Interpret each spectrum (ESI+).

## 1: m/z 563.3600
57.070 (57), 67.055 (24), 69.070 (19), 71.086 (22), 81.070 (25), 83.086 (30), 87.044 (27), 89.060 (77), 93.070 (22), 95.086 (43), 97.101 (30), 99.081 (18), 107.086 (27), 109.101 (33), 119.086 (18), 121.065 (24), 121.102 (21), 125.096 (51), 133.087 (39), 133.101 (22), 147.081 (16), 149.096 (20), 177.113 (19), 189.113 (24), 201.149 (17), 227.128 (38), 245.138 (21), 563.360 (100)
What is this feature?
Best ion formula, uncertain: C30H52NaO8+. This scan alone may not settle the call. (p = 0.52). Eluted at 4.1 min.
Peak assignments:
- m/z 57.070 C4H9+
- m/z 67.055 C5H7+
- m/z 69.070 C5H9+
- m/z 71.086 C5H11+
- m/z 81.070 C6H9+
- m/z 83.086 C6H11+
- m/z 87.044 C4H7O2+
- m/z 93.070 C7H9+
- m/z 95.086 C7H11+
- m/z 97.101 C7H13+
- m/z 99.081 C6H11O+
- m/z 107.086 C8H11+
- m/z 109.101 C8H13+
- m/z 119.086 C9H11+
- m/z 121.065 C8H9O+
- m/z 121.102 C9H13+
- m/z 125.096 C8H13O+
- m/z 133.101 C10H13+
- m/z 147.081 C10H11O+
- m/z 149.096 C10H13O+
- m/z 189.113 C9H17O4+
- m/z 201.149 C11H21O3+
- m/z 227.128 C12H19O4+
- m/z 245.138 C12H21O5+
- m/z 563.360 C30H52NaO8+ (precursor)

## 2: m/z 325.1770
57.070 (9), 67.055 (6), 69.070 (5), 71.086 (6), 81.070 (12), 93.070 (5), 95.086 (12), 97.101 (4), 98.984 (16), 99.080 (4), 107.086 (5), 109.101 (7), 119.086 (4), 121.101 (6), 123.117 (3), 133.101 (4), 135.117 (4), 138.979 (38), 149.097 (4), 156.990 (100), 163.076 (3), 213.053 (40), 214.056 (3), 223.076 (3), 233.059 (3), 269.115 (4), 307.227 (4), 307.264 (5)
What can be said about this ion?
Ion C14H30O6P+, likely [M+H]+ of C14H29O6P; structure open. (p = 0.86). Eluted at 4.1 min.
Peak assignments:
- m/z 57.070 C4H9+
- m/z 67.055 C5H7+
- m/z 69.070 C5H9+
- m/z 71.086 C5H11+
- m/z 81.070 C6H9+
- m/z 93.070 C7H9+
- m/z 95.086 C7H11+
- m/z 97.101 C7H13+
- m/z 98.984 H4O4P+
- m/z 107.086 C8H11+
- m/z 109.101 C8H13+
- m/z 121.101 C9H13+
- m/z 135.117 C10H15+
- m/z 138.979 C2H4O5P+
- m/z 156.990 C2H6O6P+
- m/z 213.053 C6H14O6P+

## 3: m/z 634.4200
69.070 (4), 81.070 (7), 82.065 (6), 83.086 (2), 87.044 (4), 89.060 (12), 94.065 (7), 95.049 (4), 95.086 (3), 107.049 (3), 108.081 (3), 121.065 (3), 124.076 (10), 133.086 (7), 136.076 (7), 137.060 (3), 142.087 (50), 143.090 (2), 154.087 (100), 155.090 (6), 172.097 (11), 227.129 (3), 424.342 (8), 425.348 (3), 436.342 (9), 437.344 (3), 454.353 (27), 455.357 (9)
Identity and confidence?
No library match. No formula scored well. By mass alone: 94.065 C6H8N+, 89.060 C4H9O2+, 82.065 C5H8N+, 81.070 C6H9+. Eluted at 4.1 min.

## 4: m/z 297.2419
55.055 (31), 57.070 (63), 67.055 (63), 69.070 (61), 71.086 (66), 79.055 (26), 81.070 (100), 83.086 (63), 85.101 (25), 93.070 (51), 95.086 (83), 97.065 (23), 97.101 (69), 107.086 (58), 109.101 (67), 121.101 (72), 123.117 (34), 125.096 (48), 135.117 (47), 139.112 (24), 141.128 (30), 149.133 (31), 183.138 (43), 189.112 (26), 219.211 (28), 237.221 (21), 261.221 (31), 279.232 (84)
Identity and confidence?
Tentatively the lipid FA 18:2;O (C18H32O3, [M+H]+). (p = 0.53). Eluted at 4.1 min.
Peak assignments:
- m/z 55.055 C4H7+
- m/z 57.070 C4H9+
- m/z 67.055 C5H7+
- m/z 69.070 C5H9+
- m/z 71.086 C5H11+
- m/z 79.055 C6H7+
- m/z 81.070 C6H9+
- m/z 83.086 C6H11+
- m/z 85.101 C6H13+
- m/z 93.070 C7H9+
- m/z 95.086 C7H11+
- m/z 97.065 C6H9O+
- m/z 97.101 C7H13+
- m/z 107.086 C8H11+
- m/z 109.101 C8H13+
- m/z 121.101 C9H13+
- m/z 123.117 C9H15+
- m/z 125.096 C8H13O+
- m/z 135.117 C10H15+
- m/z 139.112 C9H15O+
- m/z 141.128 C9H17O+
- m/z 149.133 C11H17+
- m/z 183.138 C11H19O2+
- m/z 219.211 C16H27+ (C2H6O3 lost)
- m/z 237.221 C16H29O+ (C2H4O2 lost)
- m/z 261.221 C18H29O+ (2 H2O lost)
- m/z 279.232 C18H31O2+ (H2O lost)

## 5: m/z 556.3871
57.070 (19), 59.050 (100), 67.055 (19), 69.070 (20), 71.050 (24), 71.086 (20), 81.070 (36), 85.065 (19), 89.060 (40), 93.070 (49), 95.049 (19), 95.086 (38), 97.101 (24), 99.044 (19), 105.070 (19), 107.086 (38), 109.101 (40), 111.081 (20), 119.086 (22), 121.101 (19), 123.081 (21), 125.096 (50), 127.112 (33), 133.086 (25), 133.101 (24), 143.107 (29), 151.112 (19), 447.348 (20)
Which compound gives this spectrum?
Best ion formula, uncertain: C30H54NO8+. Another ion of the same compound would help confirm this. (p = 0.64). Eluted at 4.1 min.
Peak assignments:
- m/z 57.070 C4H9+
- m/z 59.050 C3H7O+
- m/z 67.055 C5H7+
- m/z 69.070 C5H9+
- m/z 71.050 C4H7O+
- m/z 71.086 C5H11+
- m/z 81.070 C6H9+
- m/z 85.065 C5H9O+
- m/z 93.070 C7H9+
- m/z 95.049 C6H7O+
- m/z 95.086 C7H11+
- m/z 97.101 C7H13+
- m/z 99.044 C5H7O2+
- m/z 105.070 C8H9+
- m/z 107.086 C8H11+
- m/z 109.101 C8H13+
- m/z 111.081 C7H11O+
- m/z 119.086 C9H11+
- m/z 121.101 C9H13+
- m/z 125.096 C8H13O+
- m/z 127.112 C8H15O+
- m/z 133.101 C10H13+
- m/z 143.107 C8H15O2+
- m/z 151.112 C10H15O+
- m/z 447.348 C28H47O4+

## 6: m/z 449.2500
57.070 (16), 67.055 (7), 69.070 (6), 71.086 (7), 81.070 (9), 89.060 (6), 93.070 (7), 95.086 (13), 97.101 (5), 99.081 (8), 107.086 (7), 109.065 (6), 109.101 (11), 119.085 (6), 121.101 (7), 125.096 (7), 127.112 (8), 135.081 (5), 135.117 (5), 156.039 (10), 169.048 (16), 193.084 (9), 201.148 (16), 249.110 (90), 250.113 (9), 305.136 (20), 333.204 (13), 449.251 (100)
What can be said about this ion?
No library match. No formula scored well. By mass alone: 135.117 C10H15+, 121.101 C9H13+, 119.085 C9H11+, 109.101 C8H13+, 107.086 C8H11+, 97.101 C7H13+, 95.086 C7H11+, 93.070 C7H9+, 89.060 C4H9O2+, 81.070 C6H9+, 71.086 C5H11+, 69.070 C5H9+, 67.055 C5H7+, 57.070 C4H9+. Eluted at 4.1 min.

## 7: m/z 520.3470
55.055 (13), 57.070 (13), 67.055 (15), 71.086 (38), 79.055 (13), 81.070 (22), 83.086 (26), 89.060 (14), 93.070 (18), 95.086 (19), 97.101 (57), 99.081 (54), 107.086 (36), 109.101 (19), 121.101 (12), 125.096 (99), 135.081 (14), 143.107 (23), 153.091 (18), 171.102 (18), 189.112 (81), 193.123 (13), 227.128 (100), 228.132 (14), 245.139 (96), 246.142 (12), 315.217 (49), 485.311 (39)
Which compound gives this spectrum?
Ion C26H50NO9+, likely [M+NH4]+ of C26H46O9; structure open. (p = 0.78). Eluted at 4.1 min.
Peak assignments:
- m/z 55.055 C4H7+
- m/z 57.070 C4H9+
- m/z 67.055 C5H7+
- m/z 71.086 C5H11+
- m/z 79.055 C6H7+
- m/z 81.070 C6H9+
- m/z 83.086 C6H11+
- m/z 89.060 C4H9O2+
- m/z 93.070 C7H9+
- m/z 95.086 C7H11+
- m/z 97.101 C7H13+
- m/z 99.081 C6H11O+
- m/z 107.086 C8H11+
- m/z 109.101 C8H13+
- m/z 121.101 C9H13+
- m/z 125.096 C8H13O+
- m/z 135.081 C9H11O+
- m/z 143.107 C8H15O2+
- m/z 153.091 C9H13O2+
- m/z 171.102 C9H15O3+
- m/z 189.112 C9H17O4+
- m/z 193.123 C12H17O2+
- m/z 227.128 C12H19O4+
- m/z 245.139 C12H21O5+
- m/z 315.217 C17H31O5+
- m/z 485.311 C26H45O8+ (H2O + NH3 lost)

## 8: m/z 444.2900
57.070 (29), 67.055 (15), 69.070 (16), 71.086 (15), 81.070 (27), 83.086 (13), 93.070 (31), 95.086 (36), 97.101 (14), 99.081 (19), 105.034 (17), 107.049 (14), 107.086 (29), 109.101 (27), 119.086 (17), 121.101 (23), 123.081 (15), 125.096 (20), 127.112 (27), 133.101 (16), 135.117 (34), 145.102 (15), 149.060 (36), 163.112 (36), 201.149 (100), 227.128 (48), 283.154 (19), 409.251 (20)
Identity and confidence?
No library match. Tentative formulas, best first: C22H42N3O4S+ (100% of fragment height). By mass alone: 145.102 C11H13+, 135.117 C10H15+, 133.101 C10H13+, 121.101 C9H13+, 119.086 C9H11+, 109.101 C8H13+, 107.086 C8H11+, 97.101 C7H13+, 95.086 C7H11+, 93.070 C7H9+, 83.086 C6H11+, 81.070 C6H9+, 71.086 C5H11+, 69.070 C5H9+, 67.055 C5H7+, 57.070 C4H9+. Eluted at 4.1 min.

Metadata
Sample origin: Homo sapiens
Instrument: Q Exactive
Extract: ethanol-water (9:1)
Method: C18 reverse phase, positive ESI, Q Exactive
Material: arm skin swab
Time: day 4
